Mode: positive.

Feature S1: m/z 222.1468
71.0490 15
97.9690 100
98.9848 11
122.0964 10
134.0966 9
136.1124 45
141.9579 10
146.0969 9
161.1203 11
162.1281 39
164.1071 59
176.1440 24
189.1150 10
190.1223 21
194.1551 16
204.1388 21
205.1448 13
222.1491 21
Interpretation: Composition C13H20NO2+; not identified further. Retention time: 609 s.
Peaks: m/z 71.0490 C4H7O+ loss of C9H13NO | m/z 122.0964 C8H12N+ loss of C5H8O2 | m/z 134.0966 C9H12N+ loss of C4H8O2 | m/z 136.1124 C9H14N+ loss of C4H6O2 | m/z 146.0969 C10H12N+ loss of C3H8O2 | m/z 161.1203 C11H15N+• | m/z 162.1281 C11H16N+ loss of C2H4O2 | m/z 164.1071 C10H14NO+ loss of C3H6O | m/z 176.1440 C12H18N+ loss of CH2O2 | m/z 190.1223 C12H16NO+ loss of CH4O | m/z 194.1551 C12H20NO+ loss of CO | m/z 204.1388 C13H18NO+ loss of H2O | m/z 222.1491 C13H20NO2+ (precursor)

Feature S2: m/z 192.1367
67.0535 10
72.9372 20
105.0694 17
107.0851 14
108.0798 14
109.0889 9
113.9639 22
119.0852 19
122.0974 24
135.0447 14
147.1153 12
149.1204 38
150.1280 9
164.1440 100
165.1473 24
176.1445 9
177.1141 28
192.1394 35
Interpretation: Ion C12H18NO+, likely [M+H]+ of C12H17NO; structure open. Retention time: 612 s.
Peaks: m/z 67.0535 C5H7+ loss of C7H11NO | m/z 105.0694 C8H9+ loss of C4H9NO | m/z 107.0851 C8H11+ loss of C4H7NO | m/z 119.0852 C9H11+ loss of C3H7NO | m/z 122.0974 C8H12N+ loss of C4H6O | m/z 149.1204 C10H15N+• | m/z 150.1280 C10H16N+ loss of C2H2O | m/z 164.1440 C11H18N+ loss of CO | m/z 192.1394 C12H18NO+ (precursor)

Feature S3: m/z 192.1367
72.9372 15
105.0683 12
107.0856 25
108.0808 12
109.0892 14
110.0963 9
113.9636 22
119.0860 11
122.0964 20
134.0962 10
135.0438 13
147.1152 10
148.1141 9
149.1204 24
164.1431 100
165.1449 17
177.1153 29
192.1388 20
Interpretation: Ion C12H18NO+, likely [M+H]+ of C12H17NO; structure open. Retention time: 617 s.
Peaks: m/z 107.0856 C8H11+ loss of C4H7NO | m/z 108.0808 C7H10N+ loss of C5H8O | m/z 110.0963 C7H12N+ loss of C5H6O | m/z 119.0860 C9H11+ loss of C3H7NO | m/z 122.0964 C8H12N+ loss of C4H6O | m/z 134.0962 C9H12N+ loss of C3H6O | m/z 149.1204 C10H15N+• | m/z 164.1431 C11H18N+ loss of CO | m/z 177.1153 C11H15NO+• | m/z 192.1388 C12H18NO+ (precursor)

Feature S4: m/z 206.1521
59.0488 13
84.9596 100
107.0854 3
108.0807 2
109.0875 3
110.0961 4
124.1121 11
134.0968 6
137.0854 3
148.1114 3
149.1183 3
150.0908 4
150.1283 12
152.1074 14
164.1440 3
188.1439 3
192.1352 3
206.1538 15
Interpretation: Ion C13H20NO+, likely [M+H]+ of C13H19NO; structure open. Some main peaks are unassigned, so the spectrum may be mixed. Retention time: 620 s.

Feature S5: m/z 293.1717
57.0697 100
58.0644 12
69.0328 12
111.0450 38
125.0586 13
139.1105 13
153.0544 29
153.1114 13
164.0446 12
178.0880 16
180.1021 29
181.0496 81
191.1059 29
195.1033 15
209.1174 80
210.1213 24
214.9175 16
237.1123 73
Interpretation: Neutral losses: C4H8 to 237.1123. Low-mass fragments fit 58.0644 C3H8N+, 57.0697 C4H9+. No confident formula. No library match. Retention time: 622 s.

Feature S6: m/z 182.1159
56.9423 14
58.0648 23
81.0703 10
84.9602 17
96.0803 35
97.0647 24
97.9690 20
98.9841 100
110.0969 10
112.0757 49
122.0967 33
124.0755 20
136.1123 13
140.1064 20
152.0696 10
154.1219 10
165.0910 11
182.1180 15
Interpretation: Ion C10H16NO2+, likely [M+H]+ of C10H15NO2; structure open. Retention time: 625 s.
Peaks: m/z 58.0648 C3H8N+ loss of C7H8O2 | m/z 81.0703 C6H9+ loss of C4H7NO2 | m/z 96.0803 C6H10N+ loss of C4H6O2 | m/z 97.0647 C6H9O+ loss of C4H7NO | m/z 110.0969 C7H12N+ loss of C3H4O2 | m/z 112.0757 C6H10NO+ loss of C4H6O | m/z 122.0967 C8H12N+ loss of C2H4O2 | m/z 124.0755 C7H10NO+ loss of C3H6O | m/z 136.1123 C9H14N+ loss of CH2O2 | m/z 140.1064 C8H14NO+ loss of C2H2O | m/z 154.1219 C9H16NO+ loss of CO | m/z 165.0910 C10H13O2+ loss of NH3 | m/z 182.1180 C10H16NO2+ (precursor)

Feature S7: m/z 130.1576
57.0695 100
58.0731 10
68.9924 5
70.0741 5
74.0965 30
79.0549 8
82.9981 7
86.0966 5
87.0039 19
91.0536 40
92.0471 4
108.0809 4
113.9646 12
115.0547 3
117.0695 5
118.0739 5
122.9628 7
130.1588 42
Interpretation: Best ion formula, uncertain: C8H20N+. Retention time: 630 s.
Peaks: m/z 57.0695 C4H9+ loss of C4H11N | m/z 74.0965 C4H12N+ loss of C4H8 | m/z 86.0966 C5H12N+ loss of C3H8 | m/z 130.1588 C8H20N+ (precursor)

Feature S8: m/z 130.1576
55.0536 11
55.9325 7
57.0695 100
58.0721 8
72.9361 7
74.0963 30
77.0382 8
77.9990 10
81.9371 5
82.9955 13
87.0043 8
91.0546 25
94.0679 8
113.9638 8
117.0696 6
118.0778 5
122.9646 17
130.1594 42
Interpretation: Best ion formula, uncertain: C8H20N+. Retention time: 632 s.
Peaks: m/z 55.0536 C4H7+ loss of C4H13N | m/z 57.0695 C4H9+ loss of C4H11N | m/z 74.0963 C4H12N+ loss of C4H8 | m/z 130.1594 C8H20N+ (precursor)

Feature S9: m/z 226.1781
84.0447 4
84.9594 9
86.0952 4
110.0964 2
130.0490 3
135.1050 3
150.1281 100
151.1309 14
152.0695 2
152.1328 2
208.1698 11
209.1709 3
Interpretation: Composition C13H24NO2+; not identified further. A better scan would help confirm this. Retention time: 633 s.
Peaks: m/z 84.0447 C4H6NO+ loss of C9H18O | m/z 150.1281 C10H16N+ loss of C3H8O2 | m/z 208.1698 C13H22NO+ loss of H2O

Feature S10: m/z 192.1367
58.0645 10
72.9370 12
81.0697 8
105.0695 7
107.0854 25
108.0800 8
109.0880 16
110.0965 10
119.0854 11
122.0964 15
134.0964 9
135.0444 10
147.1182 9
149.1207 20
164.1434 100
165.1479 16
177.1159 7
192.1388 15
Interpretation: Ion C12H18NO+, likely [M+H]+ of C12H17NO; structure open. Retention time: 635 s.
Peaks: m/z 58.0645 C3H8N+ loss of C9H10O | m/z 81.0697 C6H9+ loss of C6H9NO | m/z 105.0695 C8H9+ loss of C4H9NO | m/z 107.0854 C8H11+ loss of C4H7NO | m/z 108.0800 C7H10N+ loss of C5H8O | m/z 110.0965 C7H12N+ loss of C5H6O | m/z 119.0854 C9H11+ loss of C3H7NO | m/z 122.0964 C8H12N+ loss of C4H6O | m/z 134.0964 C9H12N+ loss of C3H6O | m/z 149.1207 C10H15N+• | m/z 164.1434 C11H18N+ loss of CO | m/z 192.1388 C12H18NO+ (precursor)

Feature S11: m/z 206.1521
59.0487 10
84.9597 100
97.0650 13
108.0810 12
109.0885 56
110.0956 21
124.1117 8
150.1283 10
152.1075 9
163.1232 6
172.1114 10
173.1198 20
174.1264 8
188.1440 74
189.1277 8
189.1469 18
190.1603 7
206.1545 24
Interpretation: Ion C13H20NO+, likely [M+H]+ of C13H19NO; structure open. Retention time: 637 s.
Peaks: m/z 59.0487 C3H7O+ loss of C10H13N | m/z 97.0650 C6H9O+ loss of C7H11N | m/z 108.0810 C7H10N+ loss of C6H10O | m/z 110.0956 C7H12N+ loss of C6H8O | m/z 124.1117 C8H14N+ loss of C5H6O | m/z 150.1283 C10H16N+ loss of C3H4O | m/z 152.1075 C9H14NO+ loss of C4H6 | m/z 172.1114 C12H14N+ loss of CH6O | m/z 173.1198 C12H15N+• | m/z 188.1440 C13H18N+ loss of H2O | m/z 189.1277 C13H17O+ loss of NH3 | m/z 206.1545 C13H20NO+ (precursor)

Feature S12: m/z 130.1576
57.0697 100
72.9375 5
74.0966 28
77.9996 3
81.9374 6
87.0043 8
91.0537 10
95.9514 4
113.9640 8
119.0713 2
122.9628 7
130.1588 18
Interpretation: Best ion formula, uncertain: C8H20N+. Retention time: 638 s.
Peaks: m/z 57.0697 C4H9+ loss of C4H11N | m/z 74.0966 C4H12N+ loss of C4H8 | m/z 130.1588 C8H20N+ (precursor)

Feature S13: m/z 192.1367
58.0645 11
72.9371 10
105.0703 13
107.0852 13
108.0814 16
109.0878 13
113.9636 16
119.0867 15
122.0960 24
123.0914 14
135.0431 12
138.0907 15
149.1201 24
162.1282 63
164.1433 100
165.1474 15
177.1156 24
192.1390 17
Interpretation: Ion C12H18NO+, likely [M+H]+ of C12H17NO; structure open. Retention time: 640 s.
Peaks: m/z 58.0645 C3H8N+ loss of C9H10O | m/z 105.0703 C8H9+ loss of C4H9NO | m/z 107.0852 C8H11+ loss of C4H7NO | m/z 108.0814 C7H10N+ loss of C5H8O | m/z 122.0960 C8H12N+ loss of C4H6O | m/z 138.0907 C8H12NO+ loss of C4H6 | m/z 149.1201 C10H15N+• | m/z 162.1282 C11H16N+ loss of CH2O | m/z 164.1433 C11H18N+ loss of CO | m/z 177.1156 C11H15NO+• | m/z 192.1390 C12H18NO+ (precursor)

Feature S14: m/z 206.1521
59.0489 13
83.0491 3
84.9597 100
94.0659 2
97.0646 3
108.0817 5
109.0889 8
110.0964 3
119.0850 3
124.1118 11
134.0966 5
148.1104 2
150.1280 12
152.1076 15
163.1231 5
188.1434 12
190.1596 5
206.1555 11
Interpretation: Ion C13H20NO+, likely [M+H]+ of C13H19NO; structure open. Some main peaks are unassigned, so the spectrum may be mixed. Retention time: 641 s.

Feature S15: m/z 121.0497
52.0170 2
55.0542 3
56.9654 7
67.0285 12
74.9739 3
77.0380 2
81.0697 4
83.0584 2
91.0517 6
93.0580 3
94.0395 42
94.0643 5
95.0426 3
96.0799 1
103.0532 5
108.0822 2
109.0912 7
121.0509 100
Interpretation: Tentatively Purine, c1ncc2nc[nH]c2n1 (C5H4N4, [M+H]+). A better scan would help confirm this. Retention time: 643 s.
Structure candidates for C5H4N4 [M+H]+, most likely first: Purine, c1ncc2nc[nH]c2n1 (66%) | 2,4,7,8-tetrazabicyclo[4.2.1]nona-1(8),2,4,6(9)-tetraene, C1=NC=Nc2cc1[nH]n2 (3%) | something else (31%)
Peaks: m/z 67.0285 C3H3N2+ loss of C2H2N2 | m/z 94.0395 C4H4N3+ loss of HCN | m/z 121.0509 C5H5N4+ (precursor)

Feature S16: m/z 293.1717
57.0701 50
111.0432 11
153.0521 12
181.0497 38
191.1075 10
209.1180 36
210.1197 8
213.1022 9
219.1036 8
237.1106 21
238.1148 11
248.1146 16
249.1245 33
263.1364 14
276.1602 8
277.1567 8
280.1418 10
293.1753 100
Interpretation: Composition C17H25O4+; not identified further. Retention time: 646 s.

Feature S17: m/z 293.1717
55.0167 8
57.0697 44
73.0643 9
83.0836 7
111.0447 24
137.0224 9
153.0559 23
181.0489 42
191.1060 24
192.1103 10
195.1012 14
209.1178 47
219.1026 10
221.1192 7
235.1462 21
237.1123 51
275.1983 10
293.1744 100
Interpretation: Composition C17H25O4+; not identified further. A better scan would help confirm this. Retention time: 651 s.
Peaks: m/z 57.0697 C4H9+ | m/z 73.0643 C4H9O+ | m/z 111.0447 C6H7O2+ loss of C11H18O2 | m/z 181.0489 C9H9O4+ loss of C8H16 | m/z 191.1060 C12H15O2+ loss of C5H10O2 | m/z 195.1012 C11H15O3+ loss of C6H10O | m/z 209.1178 C12H17O3+ loss of C5H8O | m/z 219.1026 C13H15O3+ loss of C4H10O | m/z 237.1123 C13H17O4+ loss of C4H8 | m/z 293.1744 C17H25O4+ (precursor)

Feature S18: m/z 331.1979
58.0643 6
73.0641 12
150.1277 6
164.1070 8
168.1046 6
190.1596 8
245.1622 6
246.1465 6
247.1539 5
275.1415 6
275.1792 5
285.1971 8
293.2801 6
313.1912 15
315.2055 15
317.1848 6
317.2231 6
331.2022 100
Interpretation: Best ion formula, uncertain: C19H27N2O3+. Retention time: 656 s.

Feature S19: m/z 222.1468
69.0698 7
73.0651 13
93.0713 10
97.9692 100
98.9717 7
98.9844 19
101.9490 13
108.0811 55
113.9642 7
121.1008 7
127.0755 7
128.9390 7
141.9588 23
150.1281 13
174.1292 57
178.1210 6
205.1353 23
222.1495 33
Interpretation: Best ion formula, uncertain: C13H20NO2+. Some main peaks are unassigned, so the spectrum may be mixed. Retention time: 658 s.

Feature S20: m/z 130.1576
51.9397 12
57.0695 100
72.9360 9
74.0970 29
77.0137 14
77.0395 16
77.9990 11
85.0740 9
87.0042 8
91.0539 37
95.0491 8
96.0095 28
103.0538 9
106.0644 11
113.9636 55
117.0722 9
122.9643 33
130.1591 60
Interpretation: Best ion formula, uncertain: C8H20N+. Some main peaks are unassigned, so the spectrum may be mixed. Retention time: 661 s.

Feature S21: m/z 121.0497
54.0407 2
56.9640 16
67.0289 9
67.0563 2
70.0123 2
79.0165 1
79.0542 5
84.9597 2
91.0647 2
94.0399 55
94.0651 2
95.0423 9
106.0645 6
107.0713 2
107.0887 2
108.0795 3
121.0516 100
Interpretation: Ion C5H5N4+, likely [M+H]+ of C5H4N4; structure open. This spectrum alone may not be enough to confirm it. Retention time: 663 s.
Structure candidates for C5H4N4 [M+H]+, most likely first: Purine, c1ncc2nc[nH]c2n1 (51%) | something else (49%)
Peaks: m/z 67.0289 C3H3N2+ loss of C2H2N2 | m/z 94.0399 C4H4N3+ loss of HCN | m/z 121.0516 C5H5N4+ (precursor)

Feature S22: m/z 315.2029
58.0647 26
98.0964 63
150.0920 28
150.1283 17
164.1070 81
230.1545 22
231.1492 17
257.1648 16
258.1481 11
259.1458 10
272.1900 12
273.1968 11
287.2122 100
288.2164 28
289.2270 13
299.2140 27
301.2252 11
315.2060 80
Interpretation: Low-mass fragments fit 150.1283 C10H16N+, 150.0920 C9H12NO+, 98.0964 C6H12N+, 58.0647 C3H8N+. Candidate ion formulas, none certain: C19H27N2O2+ (65% of fragment height). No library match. Retention time: 665 s.

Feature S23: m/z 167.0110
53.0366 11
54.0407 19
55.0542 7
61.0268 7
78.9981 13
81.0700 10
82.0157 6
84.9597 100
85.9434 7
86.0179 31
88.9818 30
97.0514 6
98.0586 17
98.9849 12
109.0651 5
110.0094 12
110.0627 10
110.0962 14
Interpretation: Low-mass fragments fit 55.0542 C4H7+. No confident formula. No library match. Retention time: 666 s.

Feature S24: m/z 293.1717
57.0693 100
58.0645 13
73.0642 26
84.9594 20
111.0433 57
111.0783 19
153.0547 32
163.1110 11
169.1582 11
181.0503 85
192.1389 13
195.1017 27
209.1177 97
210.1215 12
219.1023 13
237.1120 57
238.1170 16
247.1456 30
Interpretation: Best ion formula, uncertain: C17H25O4+. A better scan would help confirm this. Retention time: 668 s.
Peaks: m/z 57.0693 C4H9+ | m/z 73.0642 C4H9O+ | m/z 111.0433 C6H7O2+ loss of C11H18O2 | m/z 153.0547 C8H9O3+ loss of C9H16O | m/z 163.1110 C11H15O+ loss of C6H10O3 | m/z 169.1582 C11H21O+ loss of C6H4O3 | m/z 181.0503 C9H9O4+ loss of C8H16 | m/z 195.1017 C11H15O3+ loss of C6H10O | m/z 209.1177 C12H17O3+ loss of C5H8O | m/z 219.1023 C13H15O3+ loss of C4H10O | m/z 237.1120 C13H17O4+ loss of C4H8

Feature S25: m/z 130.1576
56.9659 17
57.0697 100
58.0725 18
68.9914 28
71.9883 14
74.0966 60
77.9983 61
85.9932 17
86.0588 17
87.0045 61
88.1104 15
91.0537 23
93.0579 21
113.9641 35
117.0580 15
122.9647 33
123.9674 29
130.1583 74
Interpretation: Best ion formula, uncertain: C8H20N+. Some main peaks are unassigned, so the spectrum may be mixed. Retention time: 668 s.

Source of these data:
Organism: Streptomyces sp.
Material: mycelium
Strain: CBMAI 2043
Data set: Endophytic Streptomyces sp. CBMAI 2043
Tags: Streptomyces, endophytic, Citrus
Repository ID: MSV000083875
